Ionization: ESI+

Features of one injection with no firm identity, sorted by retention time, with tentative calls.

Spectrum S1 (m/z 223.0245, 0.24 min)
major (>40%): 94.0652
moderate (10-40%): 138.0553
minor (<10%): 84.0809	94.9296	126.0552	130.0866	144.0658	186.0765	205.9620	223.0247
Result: By mass alone: 144.0658 C6H10NO3+.

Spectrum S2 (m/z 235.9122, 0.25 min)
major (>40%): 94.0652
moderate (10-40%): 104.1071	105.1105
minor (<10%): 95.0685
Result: Unknown.

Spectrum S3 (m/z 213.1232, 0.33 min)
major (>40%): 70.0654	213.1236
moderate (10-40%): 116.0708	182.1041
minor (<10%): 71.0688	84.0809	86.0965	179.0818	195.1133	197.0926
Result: Likely Pro-Pro, O=C(O)C1CCCN1C(=O)C1CCCN1 or a close isomer (C10H16N2O3, [M+H]+). Class: Carboxylic acids and derivatives.
Peak formulas, by exact mass: 213.1236: C10H17N2O3+ precursor | 197.0926: C9H13N2O3+ (CH4 lost) | 195.1133: C10H15N2O2+ (H2O lost) | 179.0818: C9H11N2O2+ (CH6O lost) | 116.0708: C5H10NO2+ (C5H7NO lost) | 86.0965: C5H12N+ | 84.0809: C5H10N+ | 70.0654: C4H8N+
Ranked candidates for C10H16N2O3 [M+H]+: Pro-Pro, O=C(O)C1CCCN1C(=O)C1CCCN1 (0.73) | something else (0.27)
